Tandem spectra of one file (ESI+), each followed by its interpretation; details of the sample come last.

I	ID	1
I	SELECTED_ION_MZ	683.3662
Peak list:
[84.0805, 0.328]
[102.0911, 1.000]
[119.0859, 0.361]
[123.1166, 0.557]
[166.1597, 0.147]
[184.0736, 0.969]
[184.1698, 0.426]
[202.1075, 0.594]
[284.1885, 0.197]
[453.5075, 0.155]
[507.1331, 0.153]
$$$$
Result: Low-mass fragments fit 123.1166 C9H15+, 102.0911 C5H12NO+, 84.0805 C5H10N+. Often a marker: 84.0805 (lysine or pipecolate immonium); isomers are possible. The spectrum may be mixed. Elutes at 231 s. Energy setting: 30.

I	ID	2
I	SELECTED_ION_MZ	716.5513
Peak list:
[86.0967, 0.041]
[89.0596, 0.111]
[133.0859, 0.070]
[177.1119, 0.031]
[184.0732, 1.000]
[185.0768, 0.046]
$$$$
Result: Low-mass fragments fit 133.0859 C6H13O3+, 89.0596 C4H9O2+. The spectrum may be mixed. Elutes at 232 s. Energy setting: 30.

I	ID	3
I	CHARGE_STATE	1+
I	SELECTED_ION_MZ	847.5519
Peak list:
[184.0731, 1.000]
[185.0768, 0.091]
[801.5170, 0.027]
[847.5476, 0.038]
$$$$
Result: Tentative composition C44H81NO12P+. The selected precursor is its M+1 isotope peak. Elutes at 234 s. Energy setting: 30.

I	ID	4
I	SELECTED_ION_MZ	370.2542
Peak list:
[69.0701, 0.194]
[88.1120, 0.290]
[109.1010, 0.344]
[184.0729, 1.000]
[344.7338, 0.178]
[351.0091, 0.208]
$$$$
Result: Low-mass fragments fit 109.1010 C8H13+, 88.1120 C5H14N+, 69.0701 C5H9+. The spectrum may be mixed. Elutes at 235 s. Energy setting: 30.

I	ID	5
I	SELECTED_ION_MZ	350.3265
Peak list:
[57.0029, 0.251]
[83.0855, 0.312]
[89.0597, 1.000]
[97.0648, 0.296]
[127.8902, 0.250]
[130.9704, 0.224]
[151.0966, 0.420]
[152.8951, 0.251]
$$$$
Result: [M+NH4]+ of C19H40O4; a weak lead is 2-[2-(2-tridecoxyethoxy)ethoxy]ethanol, CCCCCCCCCCCCCOCCOCCOCCO or something close to it. The spectrum may be mixed. Elutes at 236 s. Energy setting: 30.
Candidates for C19H40O4 [M+NH4]+, with the chance of each: 62% 2-[2-(2-tridecoxyethoxy)ethoxy]ethanol, CCCCCCCCCCCCCOCCOCCOCCO | 38% not listed
Assigned peaks: 83.0855 = C6H11+ | 97.0648 = C6H9O+ | 151.0966 = C6H15O4+

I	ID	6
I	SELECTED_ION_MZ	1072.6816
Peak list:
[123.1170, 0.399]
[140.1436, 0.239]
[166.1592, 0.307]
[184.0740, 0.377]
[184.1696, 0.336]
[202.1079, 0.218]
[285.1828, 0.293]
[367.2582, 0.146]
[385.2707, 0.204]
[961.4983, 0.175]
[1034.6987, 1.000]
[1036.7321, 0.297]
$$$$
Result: Low-mass fragments fit 166.1592 C11H20N+, 140.1436 C9H18N+, 123.1170 C9H15+. Elutes at 238 s. Energy setting: 30.

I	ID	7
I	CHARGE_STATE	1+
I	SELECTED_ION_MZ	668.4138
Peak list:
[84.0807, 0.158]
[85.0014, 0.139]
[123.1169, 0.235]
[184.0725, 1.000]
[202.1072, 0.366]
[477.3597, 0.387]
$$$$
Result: Low-mass fragments fit 123.1169 C9H15+, 84.0807 C5H10N+. Often a marker: 84.0807 (lysine or pipecolate immonium); isomers are possible. Elutes at 247 s. Energy setting: 30.

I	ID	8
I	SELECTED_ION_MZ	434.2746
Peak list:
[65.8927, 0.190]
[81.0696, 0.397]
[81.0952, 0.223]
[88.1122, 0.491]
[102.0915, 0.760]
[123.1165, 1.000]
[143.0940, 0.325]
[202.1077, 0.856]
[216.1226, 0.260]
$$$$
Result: Low-mass fragments fit 123.1165 C9H15+, 102.0915 C5H12NO+, 88.1122 C5H14N+, 81.0696 C6H9+. The spectrum may be mixed. Elutes at 247 s. Energy setting: 30.

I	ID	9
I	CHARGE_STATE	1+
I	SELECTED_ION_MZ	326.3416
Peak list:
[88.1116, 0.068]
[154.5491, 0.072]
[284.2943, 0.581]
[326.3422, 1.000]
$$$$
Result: The ion is C21H44NO+. This scan alone may not settle the call. Elutes at 248 s. Energy setting: 30.
Candidates for C21H43NO [M+H]+, with the chance of each: 7% N-ethyl-N-propan-2-ylhexadecanamide, CCCCCCCCCCCCCCCC(=O)N(CC)C(C)C | 6% N-propan-2-yloctadecanamide, CCCCCCCCCCCCCCCCCC(=O)NC(C)C | 87% not listed
Assigned peaks: 88.1116 = C5H14N+ | 284.2943 = C18H38NO+ (C3H6 lost) | 326.3422 = C21H44NO+ precursor

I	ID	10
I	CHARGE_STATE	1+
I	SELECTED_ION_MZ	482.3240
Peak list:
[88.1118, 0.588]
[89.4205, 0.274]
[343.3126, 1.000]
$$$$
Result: The ion is C23H49NO7P+. Another ion of the same compound would help confirm this. Elutes at 250 s. Energy setting: 30.
Assigned peaks: 88.1118 = C5H14N+

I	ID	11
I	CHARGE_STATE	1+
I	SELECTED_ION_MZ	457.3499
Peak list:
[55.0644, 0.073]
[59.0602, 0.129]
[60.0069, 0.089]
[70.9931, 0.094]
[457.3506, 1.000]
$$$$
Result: Tentative composition C24H50NaO6+. Another ion of the same compound would help confirm this. Elutes at 251 s. Energy setting: 30.

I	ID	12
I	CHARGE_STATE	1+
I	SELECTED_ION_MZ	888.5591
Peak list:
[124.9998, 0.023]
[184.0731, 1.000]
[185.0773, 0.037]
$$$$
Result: Tentative composition C46H83NO13P+. Another ion of the same compound would help confirm this. Elutes at 254 s. Energy setting: 30.
Assigned peaks: 184.0731 = C5H15NO4P+

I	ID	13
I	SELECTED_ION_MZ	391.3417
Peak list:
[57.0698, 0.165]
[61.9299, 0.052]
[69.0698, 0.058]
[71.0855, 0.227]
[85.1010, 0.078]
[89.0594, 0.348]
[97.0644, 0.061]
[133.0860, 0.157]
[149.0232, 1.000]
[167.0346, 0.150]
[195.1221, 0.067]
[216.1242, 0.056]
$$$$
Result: Tentative composition C22H47O5+. The spectrum may be mixed. Elutes at 254 s. Energy setting: 30.

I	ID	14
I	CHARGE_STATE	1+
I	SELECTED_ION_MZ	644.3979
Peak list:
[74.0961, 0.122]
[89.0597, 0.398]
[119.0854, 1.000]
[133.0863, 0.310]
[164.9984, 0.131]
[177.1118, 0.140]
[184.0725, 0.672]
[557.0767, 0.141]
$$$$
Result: Candidate ion formulas, none certain: C31H59NNaO11+ 0.33. Low-mass fragments fit 119.0854 C9H11+, 89.0597 C4H9O2+, 74.0961 C4H12N+. Often a marker: 89.0597 (polyethylene glycol unit); isomers are possible. Elutes at 255 s. Energy setting: 30.

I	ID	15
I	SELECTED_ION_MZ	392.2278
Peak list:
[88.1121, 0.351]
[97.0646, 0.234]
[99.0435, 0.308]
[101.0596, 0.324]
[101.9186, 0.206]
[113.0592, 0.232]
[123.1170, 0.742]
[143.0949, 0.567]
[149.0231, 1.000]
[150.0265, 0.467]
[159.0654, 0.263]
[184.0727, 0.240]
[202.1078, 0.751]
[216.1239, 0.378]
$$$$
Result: Tentative composition C18H34NO8+. The call may need more than this one scan. The spectrum may be mixed. Elutes at 255 s. Energy setting: 30.
Assigned peaks: 97.0646 = C6H9O+ | 99.0435 = C5H7O2+ | 101.0596 = C5H9O2+ | 113.0592 = C6H9O2+ | 123.1170 = C9H15+ | 149.0231 = C8H5O3+ | 159.0654 = C7H11O4+ | 184.0727 = C9H12O4+• | 202.1078 = C9H16NO4+

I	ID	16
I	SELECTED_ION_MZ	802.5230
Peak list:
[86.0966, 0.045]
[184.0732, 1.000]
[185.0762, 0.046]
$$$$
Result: Tentative composition C42H77NO11P+. Elutes at 257 s. Energy setting: 30.
Assigned peaks: 86.0966 = C5H12N+ | 184.0732 = C5H15NO4P+

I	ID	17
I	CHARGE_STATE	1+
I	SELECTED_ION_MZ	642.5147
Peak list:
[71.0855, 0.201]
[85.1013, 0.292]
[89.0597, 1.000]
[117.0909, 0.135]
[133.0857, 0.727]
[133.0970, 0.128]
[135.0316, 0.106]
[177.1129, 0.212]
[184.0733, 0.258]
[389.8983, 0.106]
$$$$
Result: [M+NH4]+ of C33H68O10; a weak lead is CCCCCCCCCCCCCCCOCCOCCOCCOCCOCCOCCOCCOCCOCCO or something close to it. Elutes at 258 s. Energy setting: 30.
Candidates for C33H68O10 [M+NH4]+, with the chance of each: 56% CCCCCCCCCCCCCCCOCCOCCOCCOCCOCCOCCOCCOCCOCCO | 44% not listed
Assigned peaks: 71.0855 = C5H11+ | 85.1013 = C6H13+ | 89.0597 = C4H9O2+ | 117.0909 = C6H13O2+ | 133.0857 = C6H13O3+ | 184.0733 = C9H12O4+•

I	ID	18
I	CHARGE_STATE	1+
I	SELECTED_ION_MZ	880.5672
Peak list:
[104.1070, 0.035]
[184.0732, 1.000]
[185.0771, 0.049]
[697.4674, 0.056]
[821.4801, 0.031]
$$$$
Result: Tentative composition C46H84NNaO11P+. Another ion of the same compound would help confirm this. Elutes at 259 s. Energy setting: 30.

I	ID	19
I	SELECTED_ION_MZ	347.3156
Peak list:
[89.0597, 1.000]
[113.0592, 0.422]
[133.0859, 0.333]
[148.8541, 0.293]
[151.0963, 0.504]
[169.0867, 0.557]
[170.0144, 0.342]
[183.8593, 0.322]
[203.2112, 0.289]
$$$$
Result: Tentative composition C20H43O4+. Elutes at 261 s. Energy setting: 30.
Candidates for C20H42O4 [M+H]+, with the chance of each: 43% 2-[2-(2-tetradecoxyethoxy)ethoxy]ethanol, CCCCCCCCCCCCCCOCCOCCOCCO | 57% not listed
Assigned peaks: 113.0592 = C6H9O2+ | 151.0963 = C6H15O4+

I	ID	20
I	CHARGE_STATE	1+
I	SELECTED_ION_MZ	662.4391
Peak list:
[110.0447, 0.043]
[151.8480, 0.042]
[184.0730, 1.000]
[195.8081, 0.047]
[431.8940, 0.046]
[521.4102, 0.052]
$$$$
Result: Tentative composition C34H65NO9P+. Elutes at 274 s. Energy setting: 30.
Assigned peaks: 110.0447 = C2H8NO4+ | 184.0730 = C5H15NO4P+ | 521.4102 = C32H58O3P+

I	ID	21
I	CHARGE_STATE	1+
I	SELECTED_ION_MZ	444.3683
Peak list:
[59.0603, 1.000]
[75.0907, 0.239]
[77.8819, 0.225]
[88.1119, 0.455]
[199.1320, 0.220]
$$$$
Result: Low-mass fragments fit 88.1119 C5H14N+, 59.0603 C2H7N2+. The spectrum may be mixed. Elutes at 275 s. Energy setting: 30.

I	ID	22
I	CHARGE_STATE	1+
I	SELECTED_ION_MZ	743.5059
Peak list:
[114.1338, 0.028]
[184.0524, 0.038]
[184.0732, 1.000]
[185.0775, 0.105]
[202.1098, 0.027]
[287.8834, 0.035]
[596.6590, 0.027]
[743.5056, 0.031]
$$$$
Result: A weak lead: PC 32:4;O, C40H72NO9P, [M+H]+. The selected precursor is its M+1 isotope peak. Elutes at 280 s. Energy setting: 30.

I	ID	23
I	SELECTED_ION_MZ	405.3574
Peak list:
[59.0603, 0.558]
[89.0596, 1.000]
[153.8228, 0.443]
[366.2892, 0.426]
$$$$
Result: Tentative composition C23H49O5+. Another ion of the same compound would help confirm this. Much of the strong signal is not assigned to this ion. Elutes at 284 s. Energy setting: 30.

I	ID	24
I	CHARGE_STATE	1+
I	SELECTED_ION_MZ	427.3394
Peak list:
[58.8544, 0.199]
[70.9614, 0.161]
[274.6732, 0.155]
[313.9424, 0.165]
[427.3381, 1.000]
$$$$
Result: The ion is C23H48NaO5+. Another ion of the same compound would help confirm this. The spectrum may be mixed. Elutes at 285 s. Energy setting: 30.

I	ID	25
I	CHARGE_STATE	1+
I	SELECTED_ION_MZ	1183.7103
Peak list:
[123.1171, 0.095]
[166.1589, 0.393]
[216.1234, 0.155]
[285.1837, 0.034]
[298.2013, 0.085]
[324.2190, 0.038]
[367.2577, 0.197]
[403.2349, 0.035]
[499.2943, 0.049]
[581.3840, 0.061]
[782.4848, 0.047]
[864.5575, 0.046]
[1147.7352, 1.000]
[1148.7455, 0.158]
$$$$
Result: Low-mass fragments fit 166.1589 C11H20N+, 123.1171 C9H15+. Elutes at 290 s. Energy setting: 30.

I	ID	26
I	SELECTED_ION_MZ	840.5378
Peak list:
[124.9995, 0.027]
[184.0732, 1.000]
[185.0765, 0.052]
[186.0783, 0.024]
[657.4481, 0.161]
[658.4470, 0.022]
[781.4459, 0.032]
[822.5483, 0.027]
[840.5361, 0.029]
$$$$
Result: Tentative composition C45H79NO11P+. Another ion of the same compound would help confirm this. The spectrum may be mixed. Elutes at 291 s. Energy setting: 30.
Assigned peaks: 184.0732 = C5H15NO4P+ | 657.4481 = C36H66O8P+ | 840.5361 = C45H79NO11P+ precursor

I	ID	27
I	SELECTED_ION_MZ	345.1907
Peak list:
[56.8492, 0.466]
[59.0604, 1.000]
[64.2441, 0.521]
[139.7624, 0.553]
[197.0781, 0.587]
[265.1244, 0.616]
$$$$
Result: Tentative composition C17H29O7+. Another ion of the same compound would help confirm this. Much of the strong signal is not assigned to this ion. The spectrum may be mixed. Elutes at 291 s. Energy setting: 30.

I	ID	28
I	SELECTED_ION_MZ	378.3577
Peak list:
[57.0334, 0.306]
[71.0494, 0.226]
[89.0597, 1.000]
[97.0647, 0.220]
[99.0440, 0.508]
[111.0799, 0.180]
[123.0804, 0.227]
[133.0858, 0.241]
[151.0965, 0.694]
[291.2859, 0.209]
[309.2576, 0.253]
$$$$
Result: Low-mass fragments fit 151.0965 C6H15O4+, 133.0858 C6H13O3+, 123.0804 C8H11O+, 111.0799 C7H11O+, 99.0440 C5H7O2+, 97.0647 C6H9O+, 89.0597 C4H9O2+, 71.0494 C4H7O+, 57.0334 C3H5O+. Often a marker: 133.0858 (polyethylene glycol unit), 89.0597 (polyethylene glycol unit); isomers are possible. The spectrum may be mixed. Elutes at 291 s. Energy setting: 30.

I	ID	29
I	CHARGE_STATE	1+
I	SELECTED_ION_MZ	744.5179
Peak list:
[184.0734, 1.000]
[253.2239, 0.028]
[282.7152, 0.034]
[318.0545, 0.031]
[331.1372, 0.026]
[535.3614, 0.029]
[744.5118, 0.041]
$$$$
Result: Likely the lipid PC 32:3;O (C40H74NO9P, [M+H]+). Elutes at 300 s. Energy setting: 30.
Assigned peaks: 184.0734 = C5H15NO4P+ | 744.5118 = C40H75NO9P+ precursor

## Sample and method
Organism or sample type: Caenorhabditis elegans
Instrument: Thermo Orbitrap ID-X Tribrid
Method: positive mode lipidomics, C18
Genotype: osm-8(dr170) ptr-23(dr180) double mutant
Time: day 1 adult
Material: whole worms (day 1 adults)
Medium: NGM plates with OP50, 51 mM NaCl
Run details: sample source: C.Elegans tissue
Study: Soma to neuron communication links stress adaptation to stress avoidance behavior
